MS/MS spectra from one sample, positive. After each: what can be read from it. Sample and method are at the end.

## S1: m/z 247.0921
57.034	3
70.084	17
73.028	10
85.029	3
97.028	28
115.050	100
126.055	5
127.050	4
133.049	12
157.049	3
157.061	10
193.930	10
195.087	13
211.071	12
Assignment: [M+H]+ of C9H14N2O6; best candidate, uncertain: 5,6-Dihydrouridine, O=C1CCN(C2OC(CO)C(O)C2O)C(=O)N1. Likely class: Organooxygen compounds.
Chance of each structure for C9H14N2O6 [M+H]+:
5,6-Dihydrouridine, O=C1CCN(C2OC(CO)C(O)C2O)C(=O)N1, p=0.70
something else, p=0.30
Peak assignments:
73.028: C3H5O2+
97.028: C5H5O2+
115.050: C4H7N2O2+
126.055: C6H8NO2+
133.049: C5H9O4+
157.061: C6H9N2O3+ (C3H6O3 lost)
211.071: C9H11N2O4+ (2 H2O lost)

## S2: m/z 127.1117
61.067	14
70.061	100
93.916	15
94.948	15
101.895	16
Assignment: Ion C8H15O+, likely [M+H]+ of C8H14O; structure open. Some main peaks are unassigned, so the spectrum may be mixed.

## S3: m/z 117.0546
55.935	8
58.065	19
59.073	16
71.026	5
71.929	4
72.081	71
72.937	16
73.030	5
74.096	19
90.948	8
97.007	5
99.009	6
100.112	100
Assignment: Best ion formula, uncertain: C5H9O3+. Some main peaks are unassigned, so the spectrum may be mixed.

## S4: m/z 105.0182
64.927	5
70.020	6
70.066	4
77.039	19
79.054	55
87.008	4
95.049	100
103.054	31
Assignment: Ion C3H5O4+, likely [M+H]+ of C3H4O4; structure open. Some main peaks are unassigned, so the spectrum may be mixed.

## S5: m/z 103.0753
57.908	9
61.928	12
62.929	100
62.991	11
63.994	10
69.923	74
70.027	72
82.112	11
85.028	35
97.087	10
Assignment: Ion C5H11O2+, likely [M+H]+ of C5H10O2; structure open. Some main peaks are unassigned, so the spectrum may be mixed.

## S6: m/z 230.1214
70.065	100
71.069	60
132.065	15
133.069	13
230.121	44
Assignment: Small ions: 70.065 C4H8N+.

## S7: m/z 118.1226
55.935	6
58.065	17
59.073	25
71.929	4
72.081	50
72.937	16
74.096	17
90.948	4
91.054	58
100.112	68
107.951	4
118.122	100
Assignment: [M+H]+ of C6H15NO, probably N,N-Diethylethanolamine, CCN(CC)CCO. Likely class: Organonitrogen compounds.
Chance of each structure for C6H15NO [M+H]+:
N,N-Diethylethanolamine, CCN(CC)CCO, p=0.72
something else, p=0.28
Peak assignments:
58.065: C3H8N+ (C3H8O lost)
72.081: C4H10N+ (C2H6O lost)
74.096: C4H12N+ (C2H4O lost)
100.112: C6H14N+ (H2O lost)
118.122: C6H16NO+ precursor

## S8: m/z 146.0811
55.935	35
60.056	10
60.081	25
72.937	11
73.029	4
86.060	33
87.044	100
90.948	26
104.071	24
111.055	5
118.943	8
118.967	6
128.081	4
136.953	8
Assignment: Best ion formula, uncertain: C6H12NO3+. The call may need more than this one scan.
Peak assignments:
60.081: C3H10N+ (C3H2O3 lost)
86.060: C4H8NO+ (C2H4O2 lost)
87.044: C4H7O2+ (C2H5NO lost)
104.071: C4H10NO2+ (C2H2O lost)

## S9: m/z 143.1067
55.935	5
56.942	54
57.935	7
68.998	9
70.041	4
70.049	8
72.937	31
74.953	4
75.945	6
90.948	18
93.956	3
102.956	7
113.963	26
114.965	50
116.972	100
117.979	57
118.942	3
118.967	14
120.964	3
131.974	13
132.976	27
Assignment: Best ion formula, uncertain: C8H15O2+. The call may need more than this one scan. Some main peaks are unassigned, so the spectrum may be mixed.

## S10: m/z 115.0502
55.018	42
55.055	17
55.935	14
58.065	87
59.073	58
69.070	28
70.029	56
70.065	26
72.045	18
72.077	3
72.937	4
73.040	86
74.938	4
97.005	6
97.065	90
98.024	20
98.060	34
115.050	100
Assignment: Composition C4H7N2O2+; not identified further.

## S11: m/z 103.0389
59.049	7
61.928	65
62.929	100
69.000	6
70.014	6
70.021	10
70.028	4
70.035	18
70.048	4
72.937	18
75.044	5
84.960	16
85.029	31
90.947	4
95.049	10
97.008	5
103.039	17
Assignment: Ion C4H7O3+, likely [M+H]+ of C4H6O3; structure open. Some main peaks are unassigned, so the spectrum may be mixed.

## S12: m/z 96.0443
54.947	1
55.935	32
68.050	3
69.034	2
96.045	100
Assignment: Ion C5H6NO+, likely [M+H]+ of C5H5NO; structure open.

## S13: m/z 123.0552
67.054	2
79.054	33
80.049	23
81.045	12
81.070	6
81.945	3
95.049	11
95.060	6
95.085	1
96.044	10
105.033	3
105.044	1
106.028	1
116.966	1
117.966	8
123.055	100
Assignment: Composition C6H7N2O+; not identified further.

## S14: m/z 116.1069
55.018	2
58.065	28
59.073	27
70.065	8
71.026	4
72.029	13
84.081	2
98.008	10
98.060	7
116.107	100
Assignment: [M]+ of C6H14NO; best candidate, uncertain: Acetonyltrimethylammonium, CC(=O)C[N+](C)(C)C.
Chance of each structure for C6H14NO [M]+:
Acetonyltrimethylammonium, CC(=O)C[N+](C)(C)C, p=0.68
something else, p=0.32
Peak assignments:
55.018: C3H3O+ (C3H11N lost)
58.065: C3H8N+ (C3H6O lost)
70.065: C4H8N+ (C2H6O lost)
84.081: C5H10N+ (CH4O lost)
116.107: C6H14NO+ precursor

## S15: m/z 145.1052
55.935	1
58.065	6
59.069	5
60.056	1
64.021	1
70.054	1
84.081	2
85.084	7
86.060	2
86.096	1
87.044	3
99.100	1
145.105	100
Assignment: Precursor loses CH2O2 to 99.100, C2H4O2 to 85.084.

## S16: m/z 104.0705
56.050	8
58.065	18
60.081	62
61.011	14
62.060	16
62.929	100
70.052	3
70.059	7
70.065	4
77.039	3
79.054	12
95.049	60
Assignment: Ion C4H10NO2+, likely [M+H]+ of C4H9NO2; structure open. Some main peaks are unassigned, so the spectrum may be mixed.
